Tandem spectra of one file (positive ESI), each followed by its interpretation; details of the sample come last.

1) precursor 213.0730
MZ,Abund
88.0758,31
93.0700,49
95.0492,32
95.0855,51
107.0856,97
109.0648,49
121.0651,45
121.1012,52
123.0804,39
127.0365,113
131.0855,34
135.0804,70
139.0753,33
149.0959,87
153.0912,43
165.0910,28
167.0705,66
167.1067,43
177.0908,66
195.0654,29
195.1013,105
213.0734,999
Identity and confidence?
Unknown. Elutes at 199 s.

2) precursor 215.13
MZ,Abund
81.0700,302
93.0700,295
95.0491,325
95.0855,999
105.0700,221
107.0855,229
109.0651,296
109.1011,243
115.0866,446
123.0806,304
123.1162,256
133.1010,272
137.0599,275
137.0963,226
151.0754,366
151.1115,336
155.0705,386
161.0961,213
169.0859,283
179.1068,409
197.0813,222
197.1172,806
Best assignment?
By mass alone: 137.0963 C9H13O+, 123.1162 C9H15+, 109.1011 C8H13+, 109.0651 C7H9O+, 107.0855 C8H11+, 95.0855 C7H11+, 93.0700 C7H9+, 81.0700 C6H9+. Elutes at 201 s.

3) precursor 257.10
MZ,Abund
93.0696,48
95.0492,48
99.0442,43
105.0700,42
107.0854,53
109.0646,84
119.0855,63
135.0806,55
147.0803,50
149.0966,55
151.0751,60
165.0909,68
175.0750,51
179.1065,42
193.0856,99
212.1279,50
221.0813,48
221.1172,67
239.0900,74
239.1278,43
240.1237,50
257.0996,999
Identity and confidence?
By mass alone: 119.0855 C9H11+, 107.0854 C8H11+, 105.0700 C8H9+, 99.0442 C5H7O2+, 93.0696 C7H9+. Elutes at 214 s.

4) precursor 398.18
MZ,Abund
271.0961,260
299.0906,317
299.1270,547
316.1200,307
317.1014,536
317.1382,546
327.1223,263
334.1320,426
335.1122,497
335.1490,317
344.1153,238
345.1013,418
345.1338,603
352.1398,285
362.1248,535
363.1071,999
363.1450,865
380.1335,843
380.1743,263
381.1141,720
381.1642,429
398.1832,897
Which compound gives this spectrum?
No confident match or formula. Elutes at 216 s.

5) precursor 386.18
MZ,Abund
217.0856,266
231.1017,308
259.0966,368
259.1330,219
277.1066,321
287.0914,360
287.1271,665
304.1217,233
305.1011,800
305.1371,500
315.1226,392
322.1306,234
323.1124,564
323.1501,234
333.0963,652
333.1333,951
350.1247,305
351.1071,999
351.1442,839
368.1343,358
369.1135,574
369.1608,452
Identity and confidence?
Not annotated. Elutes at 218 s.

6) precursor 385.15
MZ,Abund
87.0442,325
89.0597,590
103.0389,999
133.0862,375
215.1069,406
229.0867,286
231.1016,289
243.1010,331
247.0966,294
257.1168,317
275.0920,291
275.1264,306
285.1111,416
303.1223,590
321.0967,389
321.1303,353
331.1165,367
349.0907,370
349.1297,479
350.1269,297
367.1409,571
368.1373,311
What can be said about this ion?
By mass alone: 133.0862 C6H13O3+, 103.0389 C4H7O3+, 89.0597 C4H9O2+, 87.0442 C4H7O2+. Elutes at 223 s.

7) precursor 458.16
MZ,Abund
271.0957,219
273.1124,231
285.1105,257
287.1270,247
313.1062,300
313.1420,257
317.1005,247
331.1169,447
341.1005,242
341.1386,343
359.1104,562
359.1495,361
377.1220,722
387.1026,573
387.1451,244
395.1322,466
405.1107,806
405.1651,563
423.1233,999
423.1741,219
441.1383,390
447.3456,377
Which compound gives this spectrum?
Likely metal adduct ion. Elutes at 229 s.

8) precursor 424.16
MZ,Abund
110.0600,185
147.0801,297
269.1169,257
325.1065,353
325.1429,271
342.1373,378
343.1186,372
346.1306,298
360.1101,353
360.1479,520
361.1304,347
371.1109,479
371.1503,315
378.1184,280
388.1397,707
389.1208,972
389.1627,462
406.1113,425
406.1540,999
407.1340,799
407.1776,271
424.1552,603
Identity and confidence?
Not annotated. Elutes at 233 s.

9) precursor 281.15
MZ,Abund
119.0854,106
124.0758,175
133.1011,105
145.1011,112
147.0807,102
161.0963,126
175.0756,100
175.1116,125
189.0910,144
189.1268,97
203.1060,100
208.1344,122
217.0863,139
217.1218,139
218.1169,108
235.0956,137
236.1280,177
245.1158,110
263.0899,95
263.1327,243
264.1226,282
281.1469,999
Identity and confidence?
By mass alone: 145.1011 C11H13+, 133.1011 C10H13+, 124.0758 C7H10NO+, 119.0854 C9H11+. Elutes at 234 s.

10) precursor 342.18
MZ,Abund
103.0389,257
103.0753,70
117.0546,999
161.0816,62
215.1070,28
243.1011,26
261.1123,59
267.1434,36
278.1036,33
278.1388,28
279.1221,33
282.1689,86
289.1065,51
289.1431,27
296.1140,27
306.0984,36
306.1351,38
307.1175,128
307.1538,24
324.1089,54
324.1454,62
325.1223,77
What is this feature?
By mass alone: 117.0546 C5H9O3+, 103.0389 C4H7O3+. Elutes at 236 s.

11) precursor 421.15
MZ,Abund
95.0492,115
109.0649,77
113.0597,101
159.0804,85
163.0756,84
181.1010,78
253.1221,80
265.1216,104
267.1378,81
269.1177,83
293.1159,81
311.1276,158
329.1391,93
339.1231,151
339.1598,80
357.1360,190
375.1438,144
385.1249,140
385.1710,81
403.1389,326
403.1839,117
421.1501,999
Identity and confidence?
By mass alone: 109.0649 C7H9O+. Elutes at 240 s.

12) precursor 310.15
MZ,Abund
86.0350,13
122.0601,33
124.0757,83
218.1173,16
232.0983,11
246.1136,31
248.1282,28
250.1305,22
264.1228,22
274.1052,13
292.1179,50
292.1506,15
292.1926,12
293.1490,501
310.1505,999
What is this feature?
No annotation. Elutes at 243 s.

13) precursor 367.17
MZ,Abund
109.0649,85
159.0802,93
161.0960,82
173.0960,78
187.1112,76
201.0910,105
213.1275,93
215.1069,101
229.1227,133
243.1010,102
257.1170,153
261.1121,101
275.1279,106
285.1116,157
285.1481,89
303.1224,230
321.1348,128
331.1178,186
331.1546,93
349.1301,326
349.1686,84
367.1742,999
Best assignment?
Probably not a sample metabolite as such: calcium adduct ion, CaC14H33NO5S+. Elutes at 248 s.

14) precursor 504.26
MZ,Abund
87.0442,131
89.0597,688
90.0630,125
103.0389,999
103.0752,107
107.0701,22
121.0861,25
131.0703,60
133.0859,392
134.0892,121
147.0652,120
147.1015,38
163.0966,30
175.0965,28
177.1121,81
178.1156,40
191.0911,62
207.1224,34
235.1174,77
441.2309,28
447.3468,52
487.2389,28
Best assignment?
By mass alone: 103.0389 C4H7O3+, 89.0597 C4H9O2+, 87.0442 C4H7O2+. Elutes at 259 s.

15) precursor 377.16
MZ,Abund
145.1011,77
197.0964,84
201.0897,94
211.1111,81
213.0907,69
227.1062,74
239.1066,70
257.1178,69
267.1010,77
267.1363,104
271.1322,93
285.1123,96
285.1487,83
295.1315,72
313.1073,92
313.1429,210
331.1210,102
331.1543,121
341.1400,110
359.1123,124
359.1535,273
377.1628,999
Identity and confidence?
By mass alone: 145.1011 C11H13+. Elutes at 259 s.

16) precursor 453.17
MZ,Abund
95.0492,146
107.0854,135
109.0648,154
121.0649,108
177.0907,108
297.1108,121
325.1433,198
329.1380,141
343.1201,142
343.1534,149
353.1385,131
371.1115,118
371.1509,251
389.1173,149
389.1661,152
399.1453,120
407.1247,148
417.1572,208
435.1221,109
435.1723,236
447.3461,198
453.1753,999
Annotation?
Likely metal adduct ion. Elutes at 262 s.

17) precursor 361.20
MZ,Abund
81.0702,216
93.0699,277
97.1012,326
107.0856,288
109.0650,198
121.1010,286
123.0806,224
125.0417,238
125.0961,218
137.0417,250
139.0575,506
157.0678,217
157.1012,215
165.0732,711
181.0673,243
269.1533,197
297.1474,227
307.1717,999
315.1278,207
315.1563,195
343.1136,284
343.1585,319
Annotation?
By mass alone: 157.1012 C12H13+, 123.0806 C8H11O+, 121.1010 C9H13+, 109.0650 C7H9O+, 107.0856 C8H11+, 97.1012 C7H13+, 93.0699 C7H9+, 81.0702 C6H9+. Elutes at 275 s.

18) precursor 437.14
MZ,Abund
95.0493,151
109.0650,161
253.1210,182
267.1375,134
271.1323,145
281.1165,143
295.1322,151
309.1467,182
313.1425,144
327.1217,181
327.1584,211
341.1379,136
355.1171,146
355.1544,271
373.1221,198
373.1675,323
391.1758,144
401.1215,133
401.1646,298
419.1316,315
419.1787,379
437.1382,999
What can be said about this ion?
Likely metal adduct ion. Elutes at 288 s.

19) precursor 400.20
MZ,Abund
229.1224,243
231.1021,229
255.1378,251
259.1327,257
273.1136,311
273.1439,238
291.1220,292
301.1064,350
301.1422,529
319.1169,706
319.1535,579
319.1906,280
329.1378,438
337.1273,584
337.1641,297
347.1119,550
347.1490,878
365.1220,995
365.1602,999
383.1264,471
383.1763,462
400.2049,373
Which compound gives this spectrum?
No annotation. Elutes at 288 s.

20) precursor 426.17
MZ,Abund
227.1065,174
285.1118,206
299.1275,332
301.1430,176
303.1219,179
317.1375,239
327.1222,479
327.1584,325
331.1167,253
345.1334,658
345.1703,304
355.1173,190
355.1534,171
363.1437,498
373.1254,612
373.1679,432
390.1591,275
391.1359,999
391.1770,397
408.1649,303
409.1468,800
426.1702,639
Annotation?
No confident match or formula. Elutes at 293 s.

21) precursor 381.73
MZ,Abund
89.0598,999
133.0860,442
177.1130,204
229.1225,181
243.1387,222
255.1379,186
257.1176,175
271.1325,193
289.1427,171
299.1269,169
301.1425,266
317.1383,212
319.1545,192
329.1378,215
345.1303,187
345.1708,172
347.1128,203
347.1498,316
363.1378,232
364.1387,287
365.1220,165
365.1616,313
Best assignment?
By mass alone: 89.0598 C4H9O2+. Elutes at 301 s.

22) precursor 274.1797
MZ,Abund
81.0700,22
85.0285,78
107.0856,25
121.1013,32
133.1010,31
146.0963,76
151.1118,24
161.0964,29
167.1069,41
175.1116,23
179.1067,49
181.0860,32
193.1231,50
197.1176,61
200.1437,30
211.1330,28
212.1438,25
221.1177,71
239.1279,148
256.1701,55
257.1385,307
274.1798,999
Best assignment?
By mass alone: 151.1118 C10H15O+, 146.0963 C10H12N+, 133.1010 C10H13+, 121.1013 C9H13+, 107.0856 C8H11+, 85.0285 C4H5O2+, 81.0700 C6H9+. Elutes at 310 s.

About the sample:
Source given for the study: environmental samples
MS platform: Q Exactive
Setting: coral reef
Material: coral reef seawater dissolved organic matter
Extract: PPL solid phase extraction
Project: Coral Reef DOM - HRAMP
Repository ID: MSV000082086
